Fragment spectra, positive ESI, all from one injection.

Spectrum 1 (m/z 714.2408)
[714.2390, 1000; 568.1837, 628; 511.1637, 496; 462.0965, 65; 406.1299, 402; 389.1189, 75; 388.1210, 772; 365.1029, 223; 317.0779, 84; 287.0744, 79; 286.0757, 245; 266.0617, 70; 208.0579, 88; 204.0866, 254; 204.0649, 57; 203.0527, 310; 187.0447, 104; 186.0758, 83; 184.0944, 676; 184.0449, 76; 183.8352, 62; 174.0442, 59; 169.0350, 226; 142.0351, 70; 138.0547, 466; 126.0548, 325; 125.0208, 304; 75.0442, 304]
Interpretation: Tentatively CC(=O)NC1C(O)OC(CO)C(O)C1OC1OC(CO)C(OC2OC(CO)C(O)C(O)C2O)C(OC2OC(C)C(O)C(O)C2O)C1O or a related isomer (C26H45NO20, [M+Na]+). Likely class: Organooxygen compounds. Retention 0.3 min.
Annotated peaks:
75.0442 = C3H7O2+
125.0208 = C4H6NaO3+
126.0548 = C6H8NO2+
138.0547 = C7H8NO2+
142.0351 = C2H8NO6+
169.0350 = C4H9O7+
184.0449 = C4H10NO7+
184.0944 = C7H15NNaO3+
186.0758 = C8H12NO4+
187.0447 = C4H11O8+
203.0527 = C6H12NaO6+
204.0649 = C11H10NO3+
204.0866 = C8H14NO5+
208.0579 = C8H11NNaO4+
286.0757 = C8H16NO10+
287.0744 = C10H16NaO8+
365.1029 = C21H17O6+
388.1210 = C14H23NNaO10+
511.1637 = C18H32NaO15+
568.1837 = C20H35NNaO16+ (loss of C6H10O4)
714.2390 = C26H45NNaO20+ precursor

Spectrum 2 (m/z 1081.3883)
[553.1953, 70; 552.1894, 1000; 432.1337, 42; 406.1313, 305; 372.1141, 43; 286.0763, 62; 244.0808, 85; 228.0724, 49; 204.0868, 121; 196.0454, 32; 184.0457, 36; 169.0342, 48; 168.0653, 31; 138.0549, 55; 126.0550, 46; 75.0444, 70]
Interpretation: Composition C40H70N2NaO30+; not identified further. Some main peaks are unassigned, so the spectrum may be mixed. Retention 0.3 min.

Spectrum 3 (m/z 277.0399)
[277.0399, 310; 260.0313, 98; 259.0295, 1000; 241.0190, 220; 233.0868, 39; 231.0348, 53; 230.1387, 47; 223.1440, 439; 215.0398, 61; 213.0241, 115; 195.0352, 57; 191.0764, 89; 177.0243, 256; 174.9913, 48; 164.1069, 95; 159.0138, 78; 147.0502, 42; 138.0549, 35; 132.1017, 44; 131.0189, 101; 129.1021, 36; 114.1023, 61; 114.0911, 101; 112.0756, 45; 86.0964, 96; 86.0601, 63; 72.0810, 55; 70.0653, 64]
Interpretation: Neutral losses: H2O to 259.0295, 2 H2O to 241.0190, CH2O2 + H2O to 213.0241. Small ions: 72.0810 C4H10N+, 70.0653 C4H8N+. Retention 0.4 min.

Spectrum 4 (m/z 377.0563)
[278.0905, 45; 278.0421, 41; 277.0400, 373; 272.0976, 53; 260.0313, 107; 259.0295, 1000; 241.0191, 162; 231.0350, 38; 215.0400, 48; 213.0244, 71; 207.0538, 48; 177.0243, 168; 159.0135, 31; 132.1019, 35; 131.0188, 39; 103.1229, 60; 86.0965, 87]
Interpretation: Small ions: 103.1229 C5H15N2+, 86.0965 C5H12N+. Tentative formulas, best first: C14H18ClN2O6S+ 0.22; C15H18KN2O5S+ 0.08. Retention 0.4 min.

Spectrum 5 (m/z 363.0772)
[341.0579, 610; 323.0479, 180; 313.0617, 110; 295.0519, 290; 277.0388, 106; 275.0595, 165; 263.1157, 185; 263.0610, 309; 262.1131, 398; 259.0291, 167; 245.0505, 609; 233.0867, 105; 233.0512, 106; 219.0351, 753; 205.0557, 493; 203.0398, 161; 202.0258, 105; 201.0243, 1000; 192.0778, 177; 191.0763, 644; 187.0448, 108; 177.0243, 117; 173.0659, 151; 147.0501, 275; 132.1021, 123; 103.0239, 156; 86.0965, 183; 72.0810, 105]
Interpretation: Neutral losses: C6H10O5 to 201.0243, C6H8O6 to 187.0448. Small ions: 132.1021 C6H14NO2+, 86.0965 C5H12N+, 72.0810 C4H10N+. Often a marker: 86.0965 (leucine or isoleucine immonium); isomers are possible. Retention 0.4 min.

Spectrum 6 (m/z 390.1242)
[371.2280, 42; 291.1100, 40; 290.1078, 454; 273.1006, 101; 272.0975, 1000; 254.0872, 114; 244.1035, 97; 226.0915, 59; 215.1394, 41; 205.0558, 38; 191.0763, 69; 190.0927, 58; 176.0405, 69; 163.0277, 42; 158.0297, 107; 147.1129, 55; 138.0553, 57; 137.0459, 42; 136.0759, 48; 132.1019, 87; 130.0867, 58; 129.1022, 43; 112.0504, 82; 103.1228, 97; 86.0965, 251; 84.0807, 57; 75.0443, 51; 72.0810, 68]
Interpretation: Small ions: 147.1129 C6H15N2O2+, 138.0553 C7H8NO2+, 132.1019 C6H14NO2+, 130.0867 C6H12NO2+, 112.0504 C4H6N3O+, 103.1228 C5H15N2+, 86.0965 C5H12N+, 84.0807 C5H10N+, 75.0443 C3H7O2+, 72.0810 C4H10N+. Often a marker: 86.0965 (leucine or isoleucine immonium); isomers are possible. Retention 0.4 min.

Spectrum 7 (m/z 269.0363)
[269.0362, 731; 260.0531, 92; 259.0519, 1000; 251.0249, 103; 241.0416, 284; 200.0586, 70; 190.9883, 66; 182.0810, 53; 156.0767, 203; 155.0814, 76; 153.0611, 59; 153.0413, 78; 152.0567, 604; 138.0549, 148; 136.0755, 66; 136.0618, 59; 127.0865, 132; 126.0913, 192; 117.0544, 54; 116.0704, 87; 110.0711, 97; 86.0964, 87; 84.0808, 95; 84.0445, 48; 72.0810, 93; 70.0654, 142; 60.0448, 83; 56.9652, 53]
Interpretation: Neutral losses: H2O to 251.0249, CO to 241.0416. Small ions: 117.0544 C5H9O3+, 60.0448 C2H6NO+. Retention 0.4 min.

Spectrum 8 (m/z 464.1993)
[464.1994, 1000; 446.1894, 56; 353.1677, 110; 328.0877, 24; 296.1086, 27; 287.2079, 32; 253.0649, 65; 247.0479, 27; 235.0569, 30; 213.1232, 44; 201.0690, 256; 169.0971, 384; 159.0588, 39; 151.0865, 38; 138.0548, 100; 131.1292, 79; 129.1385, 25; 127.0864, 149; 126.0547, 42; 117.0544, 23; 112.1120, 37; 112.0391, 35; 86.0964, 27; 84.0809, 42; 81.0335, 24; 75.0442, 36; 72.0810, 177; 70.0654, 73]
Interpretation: Neutral losses: H2O to 446.1894. Tentative formulas, best first: C26H30N3O3S+ 0.77; C18H26N9O6+ 0.15. Top candidate: [M+H]+ of C26H29N3O3S. Under C26H30N3O3S+: main product ions: 446.1894 C26H28N3O2S+, 353.1677 C21H25N2OS+, 235.0569 C16H11S+, 213.1232 C10H17N2O3+, 169.0971 C8H13N2O2+, 159.0588 C6H11N2OS+, 151.0865 C8H11N2O+, 138.0548 C7H8NO2+, 129.1385 C7H17N2+, 127.0864 C6H11N2O+, 126.0547 C6H8NO2+, 117.0544 C5H9O3+, 112.1120 C7H14N+, 112.0391 C5H6NO2+, 86.0964 C5H12N+, 84.0809 C5H10N+, 81.0335 C5H5O+, 75.0442 C3H7O2+, 72.0810 C4H10N+, 70.0654 C4H8N+. Retention 0.5 min.

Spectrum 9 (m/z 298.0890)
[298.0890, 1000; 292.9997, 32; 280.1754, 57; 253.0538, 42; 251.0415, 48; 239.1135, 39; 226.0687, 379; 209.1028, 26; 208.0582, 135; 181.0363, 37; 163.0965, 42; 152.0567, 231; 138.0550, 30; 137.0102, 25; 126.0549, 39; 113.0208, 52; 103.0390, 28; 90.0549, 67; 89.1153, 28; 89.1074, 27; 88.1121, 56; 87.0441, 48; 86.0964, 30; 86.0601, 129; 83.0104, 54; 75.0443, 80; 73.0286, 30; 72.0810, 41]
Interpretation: Tentative composition C11H17NNaO7+. Retention 0.5 min.
Annotated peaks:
72.0810 = C4H10N+
73.0286 = C3H5O2+
75.0443 = C3H7O2+
83.0104 = C2H4NaO2+
86.0601 = C4H8NO+
86.0964 = C5H12N+
87.0441 = C4H7O2+
88.1121 = C5H14N+
90.0549 = C3H8NO2+
103.0390 = C4H7O3+ (loss of C7H10NNaO4)
113.0208 = C3H6NaO3+ (loss of C8H11NO4)
126.0549 = C6H8NO2+ (loss of C5H9NaO5)
138.0550 = C7H8NO2+ (loss of C4H9NaO5)
163.0965 = C7H15O4+ (loss of C4H2NNaO3)
208.0582 = C8H11NNaO4+ (loss of C3H6O3)
226.0687 = C8H13NNaO5+ (loss of C3H4O2)
298.0890 = C11H17NNaO7+ precursor

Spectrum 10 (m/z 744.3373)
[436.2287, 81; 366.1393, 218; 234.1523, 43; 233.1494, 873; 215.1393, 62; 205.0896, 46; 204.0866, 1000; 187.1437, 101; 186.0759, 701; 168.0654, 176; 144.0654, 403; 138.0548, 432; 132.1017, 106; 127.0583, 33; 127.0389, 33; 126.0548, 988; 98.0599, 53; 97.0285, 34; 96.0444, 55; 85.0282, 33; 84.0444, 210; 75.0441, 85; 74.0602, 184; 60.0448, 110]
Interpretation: Small ions: 168.0654 C8H10NO3+, 144.0654 C6H10NO3+, 138.0548 C7H8NO2+, 132.1017 C6H14NO2+, 126.0548 C6H8NO2+, 98.0599 C5H8NO+, 96.0444 C5H6NO+, 84.0444 C4H6NO+, 75.0441 C3H7O2+, 74.0602 C3H8NO+, 60.0448 C2H6NO+. Often a marker: 84.0444 (glutamate or glutamine fragment); isomers are possible. Retention 0.5 min.

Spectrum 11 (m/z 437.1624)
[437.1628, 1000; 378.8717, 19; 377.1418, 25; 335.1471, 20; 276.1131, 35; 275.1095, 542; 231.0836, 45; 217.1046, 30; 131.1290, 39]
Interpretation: Neutral losses: C6H10O5 to 275.1095. Small ions: 131.1290 C5H15N4+. Retention 0.6 min.

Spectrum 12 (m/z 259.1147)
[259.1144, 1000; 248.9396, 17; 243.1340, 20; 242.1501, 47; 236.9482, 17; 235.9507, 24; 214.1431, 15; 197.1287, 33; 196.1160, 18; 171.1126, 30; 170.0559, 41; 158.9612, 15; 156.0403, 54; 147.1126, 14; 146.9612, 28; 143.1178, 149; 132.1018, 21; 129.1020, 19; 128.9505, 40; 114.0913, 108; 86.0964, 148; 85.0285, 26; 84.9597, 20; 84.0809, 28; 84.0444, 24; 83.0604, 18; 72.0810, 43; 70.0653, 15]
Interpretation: Reads as inorganic or metal-containing ion. This scan alone may not settle the call. Retention 0.6 min.

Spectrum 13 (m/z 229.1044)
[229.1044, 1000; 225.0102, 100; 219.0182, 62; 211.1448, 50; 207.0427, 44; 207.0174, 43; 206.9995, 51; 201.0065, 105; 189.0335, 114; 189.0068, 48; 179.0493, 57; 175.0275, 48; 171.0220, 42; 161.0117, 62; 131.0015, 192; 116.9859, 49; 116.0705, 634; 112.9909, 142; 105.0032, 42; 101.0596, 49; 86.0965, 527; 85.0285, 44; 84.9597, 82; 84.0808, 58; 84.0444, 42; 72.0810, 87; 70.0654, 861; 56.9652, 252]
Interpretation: Small ions: 101.0596 C5H9O2+, 86.0965 C5H12N+, 84.0808 C5H10N+, 72.0810 C4H10N+, 70.0654 C4H8N+. Often a marker: 86.0965 (leucine or isoleucine immonium), 70.0654 (proline immonium); isomers are possible. Retention 0.7 min.

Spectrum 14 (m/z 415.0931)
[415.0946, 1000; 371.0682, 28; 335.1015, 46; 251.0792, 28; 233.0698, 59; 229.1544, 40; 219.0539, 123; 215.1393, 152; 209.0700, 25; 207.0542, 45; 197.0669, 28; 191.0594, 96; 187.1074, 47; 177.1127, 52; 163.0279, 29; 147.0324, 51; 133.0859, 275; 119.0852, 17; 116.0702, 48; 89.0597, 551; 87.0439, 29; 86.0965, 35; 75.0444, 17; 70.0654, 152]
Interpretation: Small ions: 116.0702 C5H10NO2+, 89.0597 C4H9O2+, 87.0439 C4H7O2+, 86.0965 C5H12N+, 70.0654 C4H8N+. Often a marker: 89.0597 (polyethylene glycol unit), 70.0654 (proline immonium); isomers are possible. Retention 0.7 min.

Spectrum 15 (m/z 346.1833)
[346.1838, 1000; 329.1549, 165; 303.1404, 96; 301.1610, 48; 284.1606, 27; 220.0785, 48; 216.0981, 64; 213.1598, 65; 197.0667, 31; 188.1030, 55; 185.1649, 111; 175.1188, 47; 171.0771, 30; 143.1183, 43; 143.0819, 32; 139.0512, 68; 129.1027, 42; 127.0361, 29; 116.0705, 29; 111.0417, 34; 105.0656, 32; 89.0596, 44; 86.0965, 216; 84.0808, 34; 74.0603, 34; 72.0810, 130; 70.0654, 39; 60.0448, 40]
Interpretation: Tentative composition C12H24N7O5+. Retention 0.7 min.
Annotated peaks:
60.0448 = C2H6NO+
70.0654 = C4H8N+
72.0810 = C4H10N+
74.0603 = C3H8NO+
84.0808 = C5H10N+
86.0965 = C5H12N+
89.0596 = C4H9O2+
105.0656 = C3H9N2O2+
116.0705 = C5H10NO2+
129.1027 = C6H13N2O+
143.0819 = C6H11N2O2+
143.1183 = C7H15N2O+
171.0771 = C7H11N2O3+ (loss of C5H13N5O2)
175.1188 = C6H15N4O2+ (loss of C6H9N3O3)
188.1030 = C7H14N3O3+ (loss of C5H10N4O2)
197.0667 = C7H9N4O3+ (loss of C5H15N3O2)
216.0981 = C8H14N3O4+ (loss of C4H10N4O)
301.1610 = C11H21N6O4+ (loss of CH3NO)
303.1404 = C10H19N6O5+ (loss of C2H5N)
346.1838 = C12H24N7O5+ precursor

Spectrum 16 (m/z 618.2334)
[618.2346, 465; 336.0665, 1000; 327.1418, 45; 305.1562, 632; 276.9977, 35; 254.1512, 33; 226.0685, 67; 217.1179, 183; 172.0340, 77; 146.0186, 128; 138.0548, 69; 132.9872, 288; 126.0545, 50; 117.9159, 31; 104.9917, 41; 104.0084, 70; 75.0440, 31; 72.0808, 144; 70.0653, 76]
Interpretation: Small ions: 138.0548 C7H8NO2+, 72.0808 C4H10N+, 70.0653 C4H8N+. Tentative formulas, best first: C24H45NO13PS+ 0.10. Retention 0.9 min.

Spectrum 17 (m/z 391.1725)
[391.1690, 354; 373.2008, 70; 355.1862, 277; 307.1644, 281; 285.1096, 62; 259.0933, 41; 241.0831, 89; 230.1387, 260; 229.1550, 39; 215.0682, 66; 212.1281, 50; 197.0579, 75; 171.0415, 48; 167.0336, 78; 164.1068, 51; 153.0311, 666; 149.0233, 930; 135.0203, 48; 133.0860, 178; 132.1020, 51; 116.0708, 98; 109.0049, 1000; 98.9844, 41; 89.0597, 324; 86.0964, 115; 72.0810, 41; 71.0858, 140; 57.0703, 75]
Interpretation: Small ions: 164.1068 C10H14NO+, 132.1020 C6H14NO2+, 116.0708 C5H10NO2+, 89.0597 C4H9O2+, 86.0964 C5H12N+, 71.0858 C5H11+, 57.0703 C4H9+. Often a marker: 89.0597 (polyethylene glycol unit); isomers are possible. Retention 1.0 min.

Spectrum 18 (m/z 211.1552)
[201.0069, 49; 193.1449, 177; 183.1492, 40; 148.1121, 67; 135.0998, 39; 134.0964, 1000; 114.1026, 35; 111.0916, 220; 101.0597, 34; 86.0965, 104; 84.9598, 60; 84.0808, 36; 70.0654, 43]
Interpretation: Tentative composition C10H19N4O+. Retention 1.0 min.
Annotated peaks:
70.0654 = C4H8N+ (loss of C6H11N3O)
86.0965 = C5H12N+ (loss of C5H7N3O)
111.0916 = C6H11N2+ (loss of C4H8N2O)
134.0964 = C9H12N+ (loss of CH7N3O)
193.1449 = C10H17N4+ (loss of H2O)

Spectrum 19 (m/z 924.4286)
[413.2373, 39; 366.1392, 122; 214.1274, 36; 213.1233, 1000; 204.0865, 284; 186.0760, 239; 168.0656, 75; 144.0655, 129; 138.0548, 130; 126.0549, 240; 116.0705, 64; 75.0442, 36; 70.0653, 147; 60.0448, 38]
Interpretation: Small ions: 168.0656 C8H10NO3+, 144.0655 C6H10NO3+, 138.0548 C7H8NO2+, 126.0549 C6H8NO2+, 116.0705 C5H10NO2+, 70.0653 C4H8N+. Retention 1.1 min.

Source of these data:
Organism or sample type: Homo sapiens
MS platform: Q Exactive
Study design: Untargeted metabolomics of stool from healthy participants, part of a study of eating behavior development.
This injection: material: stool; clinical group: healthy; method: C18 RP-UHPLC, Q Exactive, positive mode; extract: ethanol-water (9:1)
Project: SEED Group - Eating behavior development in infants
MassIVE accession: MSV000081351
